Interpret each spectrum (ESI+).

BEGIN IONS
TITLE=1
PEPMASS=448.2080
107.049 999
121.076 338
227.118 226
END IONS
[M+H]+ of C22H29N3O7; probably CN(C)CCN(Cc1ccc(OC2OC(C(=O)O)C(O)C(O)C2O)cc1)c1ccccn1 or a near isomer. (p = 0.74). CE 50.
Possible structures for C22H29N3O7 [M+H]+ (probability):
CN(C)CCN(Cc1ccc(OC2OC(C(=O)O)C(O)C(O)C2O)cc1)c1ccccn1 0.74
other 0.26
Fragment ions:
227.118 C14H15N2O+
121.076 C7H9N2+
107.049 C7H7O+

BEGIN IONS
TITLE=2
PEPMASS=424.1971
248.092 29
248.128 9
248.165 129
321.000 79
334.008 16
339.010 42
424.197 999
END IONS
Ion formula probably C21H30NO8+. This ion alone may not settle the call. (p = 0.88). CE 20.
Fragment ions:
424.197 C21H30NO8+ precursor
248.165 C15H22NO2+
248.128 C14H18NO3+
248.092 C13H14NO4+

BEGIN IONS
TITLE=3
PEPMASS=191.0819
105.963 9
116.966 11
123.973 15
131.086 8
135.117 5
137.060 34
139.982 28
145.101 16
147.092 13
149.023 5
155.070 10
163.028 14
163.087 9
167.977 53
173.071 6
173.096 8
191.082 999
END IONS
Ion formula probably C10H11N2O2+. The call may need more than this one scan. CE 20.

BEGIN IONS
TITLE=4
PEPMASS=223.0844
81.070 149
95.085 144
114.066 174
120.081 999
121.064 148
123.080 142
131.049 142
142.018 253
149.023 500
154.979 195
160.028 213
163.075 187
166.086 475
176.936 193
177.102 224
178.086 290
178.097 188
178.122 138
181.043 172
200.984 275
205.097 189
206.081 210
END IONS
Small ions: 149.023 C8H5O3+, 131.049 C9H7O+, 120.081 C8H10N+, 114.066 C4H8N3O+, 81.070 C6H9+. Often a marker: 149.023 (phthalate), 120.081 (phenylalanine immonium); isomers are possible. CE 25.

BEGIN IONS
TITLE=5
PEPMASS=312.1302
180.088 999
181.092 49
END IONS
[M+H]+ of C12H17N5O5; a weak lead is N2,N2-Dimethylguanosine, CN(C)c1nc2c(ncn2C2OC(CO)C(O)C2O)c(=O)[nH]1 or something close to it. (p = 0.52). CE 30.
Possible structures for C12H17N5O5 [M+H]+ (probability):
N2,N2-Dimethylguanosine, CN(C)c1nc2c(ncn2C2OC(CO)C(O)C2O)c(=O)[nH]1 0.28
CCNc1nc2c(=O)[nH]cnc2n1C1OC(CO)C(O)C1O 0.04
other 0.68
Fragment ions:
180.088 C7H10N5O+

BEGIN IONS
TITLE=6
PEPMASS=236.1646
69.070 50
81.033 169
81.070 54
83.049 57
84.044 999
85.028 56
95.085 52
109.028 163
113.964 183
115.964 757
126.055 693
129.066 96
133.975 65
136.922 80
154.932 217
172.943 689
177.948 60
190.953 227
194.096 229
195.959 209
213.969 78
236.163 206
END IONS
Ion formula probably C14H22NO2+. CE 25.

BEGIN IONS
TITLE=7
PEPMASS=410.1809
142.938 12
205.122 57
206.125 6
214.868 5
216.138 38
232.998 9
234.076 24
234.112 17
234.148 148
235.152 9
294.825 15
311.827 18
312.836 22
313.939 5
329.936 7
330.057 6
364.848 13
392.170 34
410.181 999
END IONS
Precursor loses H2O to 392.170, C6H8O6 to 234.148. CE 20.

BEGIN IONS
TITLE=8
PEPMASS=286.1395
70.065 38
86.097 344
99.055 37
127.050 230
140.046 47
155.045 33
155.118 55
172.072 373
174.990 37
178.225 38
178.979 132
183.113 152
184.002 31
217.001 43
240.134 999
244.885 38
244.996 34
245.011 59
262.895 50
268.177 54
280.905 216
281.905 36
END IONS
Ion C12H20N3O5+, likely [M+H]+ of C12H19N3O5; structure open. A better scan would help confirm this. (p = 0.77). CE 20.
Fragment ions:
240.134 C11H18N3O3+
183.113 C9H15N2O2+
172.072 C6H10N3O3+
155.118 C8H15N2O+
140.046 C5H6N3O2+
127.050 C5H7N2O2+
86.097 C5H12N+

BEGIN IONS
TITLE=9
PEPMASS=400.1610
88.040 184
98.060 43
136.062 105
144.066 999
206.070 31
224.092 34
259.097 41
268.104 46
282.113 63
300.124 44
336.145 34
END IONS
Ion formula probably C18H26NO9+. (p = 0.59). CE 40.
Fragment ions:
300.124 C17H18NO4+
282.113 C17H16NO3+
259.097 C15H15O4+
144.066 C6H10NO3+
98.060 C5H8NO+
88.040 C3H6NO2+

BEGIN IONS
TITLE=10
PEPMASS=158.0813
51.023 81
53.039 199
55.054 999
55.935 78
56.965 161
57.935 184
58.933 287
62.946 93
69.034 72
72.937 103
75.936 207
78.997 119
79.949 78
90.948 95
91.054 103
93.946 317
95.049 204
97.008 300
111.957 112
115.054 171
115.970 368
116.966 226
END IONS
The ion is C7H12NO3+. Some main peaks are unassigned, so the spectrum may be mixed. CE 80.

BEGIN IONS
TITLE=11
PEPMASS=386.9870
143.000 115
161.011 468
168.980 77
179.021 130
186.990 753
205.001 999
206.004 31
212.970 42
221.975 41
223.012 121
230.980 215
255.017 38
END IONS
Reads as metal adduct ion. (p = 0.82). CE 20.

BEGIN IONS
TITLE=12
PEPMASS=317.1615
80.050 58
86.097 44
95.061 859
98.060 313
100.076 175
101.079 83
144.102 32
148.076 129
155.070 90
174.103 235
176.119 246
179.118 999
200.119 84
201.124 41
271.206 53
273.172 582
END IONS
Precursor loses CO2 to 273.172. Ranked ion formulas (unconfirmed): C16H21N4O3+, score 0.82. If right, neutral C16H20N4O3, [M+H]+. Assuming C16H21N4O3+: assigned ions: 273.172 C15H21N4O+, 200.119 C12H14N3+, 179.118 C10H15N2O+, 176.119 C10H14N3+, 174.103 C10H12N3+, 155.070 C8H11O3+, 148.076 C9H10NO+, 100.076 C5H10NO+, 98.060 C5H8NO+, 95.061 C5H7N2+, 86.097 C5H12N+, 80.050 C5H6N+. CE 30.

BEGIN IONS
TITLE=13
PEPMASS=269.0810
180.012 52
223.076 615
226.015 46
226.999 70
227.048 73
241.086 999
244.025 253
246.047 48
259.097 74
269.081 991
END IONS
Ion formula probably C16H13O4+. (p = 0.79). CE 15.
Fragment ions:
269.081 C16H13O4+ precursor
241.086 C15H13O3+
223.076 C15H11O2+

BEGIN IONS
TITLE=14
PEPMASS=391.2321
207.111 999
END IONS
The ion is C18H32N4NaO4+. A better scan would help confirm this. (p = 0.94). CE 30.
Fragment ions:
207.111 C9H16N2NaO2+

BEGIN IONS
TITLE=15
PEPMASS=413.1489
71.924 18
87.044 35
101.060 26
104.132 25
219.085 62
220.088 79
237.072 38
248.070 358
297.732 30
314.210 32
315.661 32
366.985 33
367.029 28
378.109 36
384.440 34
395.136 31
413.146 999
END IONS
The ion is C15H26NO12+. What was isolated is the M+1 isotope of that ion. CE 10.

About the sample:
Source given for the study: Homo sapiens
Project: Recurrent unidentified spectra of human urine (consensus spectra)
